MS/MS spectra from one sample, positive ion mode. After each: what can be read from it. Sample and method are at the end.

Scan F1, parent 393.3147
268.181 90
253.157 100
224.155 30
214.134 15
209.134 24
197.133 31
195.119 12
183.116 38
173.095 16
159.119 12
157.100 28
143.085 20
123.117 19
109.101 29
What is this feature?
Ion C28H41O+, likely [M+H]+ of C28H40O; structure open. Observed at 17.5 min.
Assigned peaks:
- 109.101: C8H13+
- 123.117: C9H15+
- 143.085: C11H11+
- 157.100: C12H13+
- 173.095: C12H13O+
- 183.116: C14H15+
- 197.133: C15H17+
- 214.134: C15H18O+•
- 224.155: C17H20+•
- 253.157: C18H21O+
- 268.181: C19H24O+•
Candidates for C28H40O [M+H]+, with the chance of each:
- Ergosta-4,6,8(14),22-tetraen-3-one, CC(C)C(C)C=CC(C)C1CCC2=C3C=CC4=CC(=O)CCC4(C)C3CCC21C, p=0.41
- other, p=0.59

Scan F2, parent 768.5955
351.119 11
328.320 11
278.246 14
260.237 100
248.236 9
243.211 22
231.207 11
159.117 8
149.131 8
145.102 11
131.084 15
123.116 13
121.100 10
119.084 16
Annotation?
Tentatively the lipid HexCer 38:3;O3 (C44H81NO9, [M+H]+). Observed at 17.5 min.
Assigned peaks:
- 119.084: C9H11+
- 123.116: C9H15+
- 145.102: C11H13+
- 149.131: C11H17+
- 159.117: C12H15+
- 243.211: C18H27+
- 248.236: C17H30N+
- 260.237: C18H30N+
- 278.246: C18H32NO+
- 328.320: C20H42NO2+

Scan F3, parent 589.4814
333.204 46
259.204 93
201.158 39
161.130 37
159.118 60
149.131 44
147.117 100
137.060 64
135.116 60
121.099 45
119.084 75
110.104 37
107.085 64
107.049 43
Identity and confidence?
Tentative composition C37H65O5+. Observed at 17.5 min.
Assigned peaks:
- 107.049: C7H7O+
- 107.085: C8H11+
- 135.116: C10H15+
- 137.060: C8H9O2+
- 147.117: C11H15+
- 149.131: C11H17+
- 259.204: C18H27O+
- 333.204: C20H29O4+

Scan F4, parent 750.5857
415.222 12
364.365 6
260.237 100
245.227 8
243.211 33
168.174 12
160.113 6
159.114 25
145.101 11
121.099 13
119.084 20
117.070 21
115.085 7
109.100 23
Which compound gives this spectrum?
Likely the lipid HexCer 38:4;O2 (C44H79NO8, [M+H]+). Observed at 17.5 min.
Assigned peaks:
- 109.100: C8H13+
- 117.070: C9H9+
- 145.101: C11H13+
- 168.174: C11H22N+
- 243.211: C18H27+
- 260.237: C18H30N+

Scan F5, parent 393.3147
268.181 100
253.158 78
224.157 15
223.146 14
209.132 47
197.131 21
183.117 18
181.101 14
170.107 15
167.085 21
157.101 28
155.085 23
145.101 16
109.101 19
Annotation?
Ion C28H41O+, likely [M+H]+ of C28H40O; structure open. Observed at 17.5 min.
Assigned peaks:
- 109.101: C8H13+
- 145.101: C11H13+
- 155.085: C12H11+
- 157.101: C12H13+
- 167.085: C13H11+
- 181.101: C14H13+
- 197.131: C15H17+
- 209.132: C16H17+
- 253.158: C18H21O+
- 268.181: C19H24O+•
Candidates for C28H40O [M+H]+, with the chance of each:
- Ergosta-4,6,8(14),22-tetraen-3-one, CC(C)C(C)C=CC(C)C1CCC2=C3C=CC4=CC(=O)CCC4(C)C3CCC21C, p=0.41
- other, p=0.59

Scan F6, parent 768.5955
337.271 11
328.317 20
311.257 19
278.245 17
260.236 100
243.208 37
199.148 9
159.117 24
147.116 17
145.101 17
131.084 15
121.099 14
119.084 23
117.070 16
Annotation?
Tentatively the lipid HexCer 38:3;O3 (C44H81NO9, [M+H]+). Observed at 17.5 min.
Assigned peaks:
- 117.070: C9H9+
- 119.084: C9H11+
- 145.101: C11H13+
- 147.116: C11H15+
- 159.117: C12H15+
- 199.148: C15H19+
- 260.236: C18H30N+
- 311.257: C19H35O3+
- 337.271: C21H37O3+

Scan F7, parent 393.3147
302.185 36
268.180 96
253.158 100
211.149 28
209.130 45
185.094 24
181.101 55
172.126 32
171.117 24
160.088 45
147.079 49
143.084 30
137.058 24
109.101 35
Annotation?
Tentative composition C28H41O+. Observed at 17.5 min.
Assigned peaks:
- 109.101: C8H13+
- 143.084: C11H11+
- 147.079: C10H11O+
- 160.088: C11H12O+•
- 181.101: C14H13+
- 253.158: C18H21O+
- 268.180: C19H24O+•

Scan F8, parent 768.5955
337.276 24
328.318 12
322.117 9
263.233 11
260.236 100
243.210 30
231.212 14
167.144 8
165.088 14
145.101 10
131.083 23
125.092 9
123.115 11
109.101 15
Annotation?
Small ions: 145.101 C11H13+, 109.101 C8H13+. Observed at 17.5 min.

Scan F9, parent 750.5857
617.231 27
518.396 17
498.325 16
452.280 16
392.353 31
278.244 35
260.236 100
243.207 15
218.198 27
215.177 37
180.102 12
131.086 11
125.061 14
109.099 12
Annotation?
Tentative composition C44H80NO8+. This scan alone may not settle the call. Observed at 17.5 min.

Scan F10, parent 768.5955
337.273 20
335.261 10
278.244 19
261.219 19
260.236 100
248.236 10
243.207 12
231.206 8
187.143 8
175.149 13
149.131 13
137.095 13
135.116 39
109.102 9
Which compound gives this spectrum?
Small ions: 149.131 C11H17+, 135.116 C10H15+, 109.102 C8H13+. Observed at 17.6 min.

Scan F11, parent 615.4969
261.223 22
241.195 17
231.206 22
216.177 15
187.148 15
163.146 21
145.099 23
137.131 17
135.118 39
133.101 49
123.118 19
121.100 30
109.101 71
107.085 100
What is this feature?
Tentative composition C39H67O5+. Observed at 17.6 min.
Assigned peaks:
- 107.085: C8H11+
- 109.101: C8H13+
- 137.131: C10H17+
- 187.148: C14H19+
- 241.195: C18H25+

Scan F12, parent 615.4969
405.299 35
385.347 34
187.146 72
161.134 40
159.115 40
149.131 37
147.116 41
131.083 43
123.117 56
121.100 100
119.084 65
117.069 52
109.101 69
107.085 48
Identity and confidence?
Tentative composition C39H67O5+. Observed at 17.6 min.
Assigned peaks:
- 107.085: C8H11+
- 109.101: C8H13+
- 117.069: C9H9+
- 119.084: C9H11+
- 123.117: C9H15+
- 147.116: C11H15+
- 149.131: C11H17+
- 385.347: C27H45O+
- 405.299: C25H41O4+

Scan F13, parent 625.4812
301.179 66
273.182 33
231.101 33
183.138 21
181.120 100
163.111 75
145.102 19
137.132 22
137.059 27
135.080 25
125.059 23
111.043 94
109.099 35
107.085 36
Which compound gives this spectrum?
Small ions: 137.132 C10H17+, 135.080 C9H11O+, 107.085 C8H11+. Ranked ion formulas (unconfirmed): C38H66NaO5+ 0.09. Observed at 17.6 min.

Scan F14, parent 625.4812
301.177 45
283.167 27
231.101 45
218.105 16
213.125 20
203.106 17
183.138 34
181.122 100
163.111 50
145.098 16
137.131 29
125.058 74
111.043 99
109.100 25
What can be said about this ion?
Small ions: 137.131 C10H17+, 109.100 C8H13+. Observed at 17.6 min.

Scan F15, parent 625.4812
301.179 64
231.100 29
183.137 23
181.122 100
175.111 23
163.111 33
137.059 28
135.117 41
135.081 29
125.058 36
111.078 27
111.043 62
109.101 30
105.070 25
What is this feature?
Small ions: 135.117 C10H15+, 109.101 C8H13+, 105.070 C8H9+. Observed at 17.7 min.

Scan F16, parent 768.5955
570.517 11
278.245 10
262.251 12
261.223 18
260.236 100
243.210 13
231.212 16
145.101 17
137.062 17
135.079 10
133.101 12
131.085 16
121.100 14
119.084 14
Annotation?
Tentatively the lipid HexCer 38:3;O3 (C44H81NO9, [M+H]+). Observed at 17.7 min.
Assigned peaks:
- 119.084: C9H11+
- 131.085: C10H11+
- 135.079: C9H11O+
- 145.101: C11H13+
- 243.210: C18H27+
- 260.236: C18H30N+
- 262.251: C18H32N+
- 278.245: C18H32NO+

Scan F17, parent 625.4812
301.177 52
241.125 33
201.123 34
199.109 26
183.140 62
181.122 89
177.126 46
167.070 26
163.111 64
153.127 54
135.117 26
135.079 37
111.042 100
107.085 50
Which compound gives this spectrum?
Small ions: 153.127 C10H17O+, 135.117 C10H15+, 107.085 C8H11+. Observed at 17.7 min.

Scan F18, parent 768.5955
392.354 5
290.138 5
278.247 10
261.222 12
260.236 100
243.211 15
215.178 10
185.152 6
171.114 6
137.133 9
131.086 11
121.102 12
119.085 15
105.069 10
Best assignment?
Tentatively the lipid HexCer 38:3;O3 (C44H81NO9, [M+H]+). Observed at 17.7 min.
Assigned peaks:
- 105.069: C8H9+
- 119.085: C9H11+
- 131.086: C10H11+
- 137.133: C10H17+
- 185.152: C11H21O2+
- 215.178: C16H23+
- 243.211: C18H27+
- 260.236: C18H30N+
- 261.222: C18H29O+
- 278.247: C18H32NO+
- 290.138: C16H20NO4+

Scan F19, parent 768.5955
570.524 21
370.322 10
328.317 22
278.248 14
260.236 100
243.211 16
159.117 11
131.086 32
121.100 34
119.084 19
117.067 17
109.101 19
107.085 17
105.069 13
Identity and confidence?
Tentatively the lipid HexCer 38:3;O3 (C44H81NO9, [M+H]+). Observed at 17.7 min.
Assigned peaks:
- 105.069: C8H9+
- 107.085: C8H11+
- 109.101: C8H13+
- 119.084: C9H11+
- 243.211: C18H27+
- 260.236: C18H30N+
- 278.248: C18H32NO+
- 570.524: C38H68NO2+

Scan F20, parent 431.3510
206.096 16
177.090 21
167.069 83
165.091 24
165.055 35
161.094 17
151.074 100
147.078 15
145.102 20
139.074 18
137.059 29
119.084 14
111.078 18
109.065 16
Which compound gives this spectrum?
Small ions: 165.091 C10H13O2+, 145.102 C11H13+, 109.065 C7H9O+. Observed at 17.8 min.

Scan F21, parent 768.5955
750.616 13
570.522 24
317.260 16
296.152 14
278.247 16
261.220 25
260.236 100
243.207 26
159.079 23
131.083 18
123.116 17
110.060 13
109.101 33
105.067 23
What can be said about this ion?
Tentatively the lipid HexCer 38:3;O3 (C44H81NO9, [M+H]+). This scan alone may not settle the call. Observed at 17.8 min.
Assigned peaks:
- 109.101: C8H13+
- 110.060: C6H8NO+
- 123.116: C9H15+
- 260.236: C18H30N+
- 261.220: C18H29O+
- 278.247: C18H32NO+
- 570.522: C38H68NO2+

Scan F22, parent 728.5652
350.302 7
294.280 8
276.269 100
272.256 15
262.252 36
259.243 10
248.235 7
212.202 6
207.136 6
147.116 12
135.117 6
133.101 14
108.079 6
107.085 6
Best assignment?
Likely the lipid HexCer 35:2;O3 (C41H77NO9, [M+H]+). Observed at 17.8 min.
Assigned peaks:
- 107.085: C8H11+
- 147.116: C11H15+
- 207.136: C13H19O2+
- 248.235: C17H30N+
- 259.243: C19H31+
- 262.252: C18H32N+
- 272.256: C16H34NO2+
- 276.269: C19H34N+
- 294.280: C19H36NO+
- 350.302: C22H40NO2+

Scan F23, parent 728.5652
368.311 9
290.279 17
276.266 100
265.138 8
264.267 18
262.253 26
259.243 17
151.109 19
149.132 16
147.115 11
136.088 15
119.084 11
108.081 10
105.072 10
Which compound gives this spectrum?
Tentative composition C41H78NO9+. This scan alone may not settle the call. Much of the strong signal is not assigned to this ion. Observed at 17.8 min.

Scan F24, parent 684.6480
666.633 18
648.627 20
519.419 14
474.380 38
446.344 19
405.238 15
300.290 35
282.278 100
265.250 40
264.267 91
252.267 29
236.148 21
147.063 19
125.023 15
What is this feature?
Tentatively the lipid Cer 42:0;O4 (C42H85NO5, [M+H]+). Observed at 17.8 min.
Assigned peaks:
- 125.023: C6H5O3+
- 236.148: C10H22NO5+
- 252.267: C17H34N+
- 264.267: C18H34N+
- 265.250: C18H33O+
- 282.278: C18H36NO+
- 300.290: C18H38NO2+
- 648.627: C42H82NO3+ (loss of 2 H2O)
- 666.633: C42H84NO4+ (loss of H2O)

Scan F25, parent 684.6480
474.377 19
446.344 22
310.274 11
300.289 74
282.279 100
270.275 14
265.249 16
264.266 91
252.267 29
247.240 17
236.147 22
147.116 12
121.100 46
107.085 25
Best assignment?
Tentatively the lipid Cer 42:0;O4 (C42H85NO5, [M+H]+). Observed at 17.9 min.
Assigned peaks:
- 107.085: C8H11+
- 147.116: C11H15+
- 236.147: C10H22NO5+
- 247.240: C18H31+
- 252.267: C17H34N+
- 264.266: C18H34N+
- 282.279: C18H36NO+
- 300.289: C18H38NO2+
- 310.274: C19H36NO2+

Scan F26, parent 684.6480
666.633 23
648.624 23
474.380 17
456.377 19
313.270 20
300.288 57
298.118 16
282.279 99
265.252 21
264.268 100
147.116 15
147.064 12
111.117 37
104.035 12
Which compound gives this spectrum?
Ion C42H86NO5+, likely [M+H]+ of C42H85NO5; structure open. Observed at 17.9 min.
Assigned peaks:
- 104.035: C3H6NO3+
- 111.117: C8H15+
- 147.064: C6H11O4+
- 147.116: C11H15+
- 264.268: C18H34N+
- 265.252: C18H33O+
- 282.279: C18H36NO+
- 300.288: C18H38NO2+
- 648.624: C42H82NO3+ (loss of 2 H2O)

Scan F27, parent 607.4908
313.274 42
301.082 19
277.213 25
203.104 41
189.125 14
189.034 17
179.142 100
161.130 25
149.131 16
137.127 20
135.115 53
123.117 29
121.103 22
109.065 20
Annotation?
Small ions: 149.131 C11H17+, 123.117 C9H15+, 109.065 C7H9O+. Observed at 17.9 min.

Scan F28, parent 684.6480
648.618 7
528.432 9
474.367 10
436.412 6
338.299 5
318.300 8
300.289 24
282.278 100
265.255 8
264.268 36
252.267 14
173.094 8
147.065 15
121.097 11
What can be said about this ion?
Tentative composition C42H86NO5+. Observed at 17.9 min.
Assigned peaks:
- 147.065: C6H11O4+
- 252.267: C17H34N+
- 264.268: C18H34N+
- 282.278: C18H36NO+
- 300.289: C18H38NO2+
- 318.300: C18H40NO3+

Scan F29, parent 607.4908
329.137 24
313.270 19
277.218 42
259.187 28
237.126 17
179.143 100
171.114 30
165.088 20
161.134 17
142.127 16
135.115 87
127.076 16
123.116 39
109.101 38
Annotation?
Small ions: 127.076 C7H11O2+, 123.116 C9H15+, 109.101 C8H13+. Observed at 17.9 min.

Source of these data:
Species: Oldenlandia diffusa
MS platform: 6545 Q-TOF LC/MS
Preparation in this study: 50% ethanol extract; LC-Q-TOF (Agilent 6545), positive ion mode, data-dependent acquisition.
Material: herbal medicine (traditional Chinese medicine) extract
Extract: 50% ethanol
Title: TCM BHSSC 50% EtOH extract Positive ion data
Tags: TCM, 50% EtOH extract
MassIVE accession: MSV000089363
